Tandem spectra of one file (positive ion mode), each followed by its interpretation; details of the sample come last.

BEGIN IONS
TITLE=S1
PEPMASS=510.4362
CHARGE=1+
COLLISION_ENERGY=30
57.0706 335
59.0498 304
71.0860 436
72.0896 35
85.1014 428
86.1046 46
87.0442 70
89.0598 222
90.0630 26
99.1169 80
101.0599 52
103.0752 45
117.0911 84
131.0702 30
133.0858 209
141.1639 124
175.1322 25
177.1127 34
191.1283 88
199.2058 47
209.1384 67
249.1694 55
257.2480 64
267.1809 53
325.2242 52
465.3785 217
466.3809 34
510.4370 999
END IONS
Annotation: Tentatively CCCCCCCCCCCCOCC(C)OCC(C)OCC(C)OCCOCCOCCO or a related isomer (C27H56O7, [M+NH4]+). Class: Organooxygen compounds. Confidence 0.51. tR 881 s.
Peak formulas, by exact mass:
m/z 57.0706 C4H9+
m/z 59.0498 C3H7O+
m/z 71.0860 C5H11+
m/z 85.1014 C6H13+
m/z 87.0442 C4H7O2+
m/z 99.1169 C7H15+
m/z 101.0599 C5H9O2+
m/z 103.0752 C5H11O2+
m/z 117.0911 C6H13O2+
m/z 131.0702 C6H11O3+
m/z 141.1639 C10H21+
m/z 175.1322 C9H19O3+
m/z 191.1283 C9H19O4+
m/z 199.2058 C13H27O+
m/z 209.1384 C9H21O5+
m/z 249.1694 C12H25O5+
m/z 257.2480 C16H33O2+
m/z 267.1809 C12H27O6+
m/z 465.3785 C25H53O7+
m/z 510.4370 precursor
Structure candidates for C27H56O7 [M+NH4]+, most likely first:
CCCCCCCCCCCCOCC(C)OCC(C)OCC(C)OCCOCCOCCO: 11%
other: 89%

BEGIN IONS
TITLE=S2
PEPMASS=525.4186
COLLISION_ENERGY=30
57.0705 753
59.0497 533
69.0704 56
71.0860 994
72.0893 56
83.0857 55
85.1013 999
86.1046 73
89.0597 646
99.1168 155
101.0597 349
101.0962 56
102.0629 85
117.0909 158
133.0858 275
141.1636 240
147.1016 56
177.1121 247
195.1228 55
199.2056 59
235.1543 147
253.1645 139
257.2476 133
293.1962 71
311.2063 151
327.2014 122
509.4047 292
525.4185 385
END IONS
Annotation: Small ions: 147.1016 C7H15O3+, 141.1636 C10H21+, 117.0909 C6H13O2+, 101.0962 C6H13O+, 101.0597 C5H9O2+, 99.1168 C7H15+, 89.0597 C4H9O2+, 85.1013 C6H13+, 83.0857 C6H11+, 71.0860 C5H11+, 69.0704 C5H9+, 59.0497 C3H7O+, 57.0705 C4H9+. Commonly read as 89.0597 (polyethylene glycol unit), though other structures fit. tR 881 s.

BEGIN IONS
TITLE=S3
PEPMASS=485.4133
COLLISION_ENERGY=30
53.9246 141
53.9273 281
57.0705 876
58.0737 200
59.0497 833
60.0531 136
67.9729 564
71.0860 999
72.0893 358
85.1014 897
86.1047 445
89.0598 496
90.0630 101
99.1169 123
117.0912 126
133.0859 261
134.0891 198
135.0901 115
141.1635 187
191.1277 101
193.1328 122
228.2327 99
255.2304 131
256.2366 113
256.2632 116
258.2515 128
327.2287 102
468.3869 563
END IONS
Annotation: Ion formula probably C24H57N2O7+. Another ion of the same compound would help confirm this. Confidence 0.85. tR 881 s.
Peak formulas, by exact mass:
m/z 57.0705 C4H9+
m/z 59.0497 C3H7O+
m/z 71.0860 C5H11+
m/z 85.1014 C6H13+
m/z 99.1169 C7H15+
m/z 117.0912 C6H13O2+
m/z 141.1635 C10H21+
m/z 191.1277 C9H19O4+
m/z 193.1328 C11H17N2O+
m/z 228.2327 C14H30NO+
m/z 256.2632 C16H34NO+

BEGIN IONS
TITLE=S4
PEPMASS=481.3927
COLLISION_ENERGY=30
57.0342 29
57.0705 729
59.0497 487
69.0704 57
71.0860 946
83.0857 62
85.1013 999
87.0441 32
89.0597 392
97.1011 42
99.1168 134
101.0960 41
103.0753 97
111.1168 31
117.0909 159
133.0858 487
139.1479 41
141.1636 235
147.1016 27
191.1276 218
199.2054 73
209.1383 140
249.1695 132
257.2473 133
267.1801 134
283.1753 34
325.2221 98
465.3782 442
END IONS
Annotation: Ion formula probably C25H54NO7+. What was isolated is the M+1 isotope of that ion. Confidence 0.72. tR 882 s.

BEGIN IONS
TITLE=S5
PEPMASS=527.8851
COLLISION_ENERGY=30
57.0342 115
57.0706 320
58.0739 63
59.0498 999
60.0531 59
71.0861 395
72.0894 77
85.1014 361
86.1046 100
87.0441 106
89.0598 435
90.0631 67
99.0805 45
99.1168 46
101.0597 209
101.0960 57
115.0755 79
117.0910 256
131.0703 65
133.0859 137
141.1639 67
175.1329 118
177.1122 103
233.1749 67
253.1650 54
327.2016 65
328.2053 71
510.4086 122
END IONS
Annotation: Small ions: 141.1639 C10H21+, 131.0703 C6H11O3+, 117.0910 C6H13O2+, 115.0755 C6H11O2+, 101.0960 C6H13O+, 101.0597 C5H9O2+, 89.0598 C4H9O2+, 87.0441 C4H7O2+, 85.1014 C6H13+, 71.0861 C5H11+, 59.0498 C3H7O+, 57.0706 C4H9+, 57.0342 C3H5O+. Commonly read as 89.0598 (polyethylene glycol unit), though other structures fit. The spectrum may be mixed. tR 882 s.

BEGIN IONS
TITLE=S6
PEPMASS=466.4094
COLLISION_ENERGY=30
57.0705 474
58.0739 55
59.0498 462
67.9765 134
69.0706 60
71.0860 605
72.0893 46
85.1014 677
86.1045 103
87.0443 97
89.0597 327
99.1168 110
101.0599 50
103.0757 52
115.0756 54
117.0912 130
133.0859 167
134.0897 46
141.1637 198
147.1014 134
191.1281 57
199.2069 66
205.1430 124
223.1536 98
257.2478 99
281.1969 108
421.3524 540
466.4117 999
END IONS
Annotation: Ion formula probably C25H56NO6+. Confidence 0.68. tR 882 s.
Peak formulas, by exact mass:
m/z 57.0705 C4H9+
m/z 59.0498 C3H7O+
m/z 69.0706 C5H9+
m/z 71.0860 C5H11+
m/z 85.1014 C6H13+
m/z 87.0443 C4H7O2+
m/z 99.1168 C7H15+
m/z 101.0599 C5H9O2+
m/z 103.0757 C5H11O2+
m/z 115.0756 C6H11O2+
m/z 117.0912 C6H13O2+
m/z 141.1637 C10H21+
m/z 147.1014 C7H15O3+
m/z 191.1281 C9H19O4+
m/z 205.1430 C10H21O4+
m/z 223.1536 C10H23O5+
m/z 281.1969 C13H29O6+
m/z 421.3524 C23H49O6+
m/z 466.4117 precursor
Structure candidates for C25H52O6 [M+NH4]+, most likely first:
CCCCCCCCCCOCC(C)OCC(C)OCC(C)OCC(C)OCC(C)O (in silico): 12%
CCCCCCCCCCCCOCC(C)OCC(C)OCC(C)OCCOCCO: 6%
CCCCCCCCCCOC(C)COC(C)COC(C)COC(C)COC(C)CO: 4%
other: 78%

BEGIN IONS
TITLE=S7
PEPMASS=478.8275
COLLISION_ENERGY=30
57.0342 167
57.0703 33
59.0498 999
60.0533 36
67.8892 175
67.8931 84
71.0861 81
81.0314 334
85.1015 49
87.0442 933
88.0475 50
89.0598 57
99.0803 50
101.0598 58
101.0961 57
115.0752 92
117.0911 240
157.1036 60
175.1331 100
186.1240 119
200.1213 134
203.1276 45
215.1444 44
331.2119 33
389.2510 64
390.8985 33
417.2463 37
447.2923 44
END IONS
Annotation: Small ions: 117.0911 C6H13O2+, 115.0752 C6H11O2+, 101.0961 C6H13O+, 101.0598 C5H9O2+, 89.0598 C4H9O2+, 87.0442 C4H7O2+, 71.0861 C5H11+, 59.0498 C3H7O+, 57.0342 C3H5O+. tR 882 s.

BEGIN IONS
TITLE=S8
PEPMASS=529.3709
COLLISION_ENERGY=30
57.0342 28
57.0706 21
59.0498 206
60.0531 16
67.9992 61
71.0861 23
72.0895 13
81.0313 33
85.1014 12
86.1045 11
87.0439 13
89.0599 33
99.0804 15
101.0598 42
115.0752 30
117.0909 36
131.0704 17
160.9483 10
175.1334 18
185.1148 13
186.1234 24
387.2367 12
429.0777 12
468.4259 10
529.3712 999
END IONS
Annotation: Small ions: 131.0704 C6H11O3+, 117.0909 C6H13O2+, 115.0752 C6H11O2+, 101.0598 C5H9O2+, 99.0804 C6H11O+, 89.0599 C4H9O2+, 87.0439 C4H7O2+, 85.1014 C6H13+, 71.0861 C5H11+, 59.0498 C3H7O+, 57.0706 C4H9+, 57.0342 C3H5O+. Commonly read as 89.0599 (polyethylene glycol unit), though other structures fit. Ranked ion formulas (unconfirmed): C27H54NaO8+ (score 0.17, explains 77%). tR 883 s.

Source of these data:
Acquired on: Thermo Scientific Q Exactive Plus
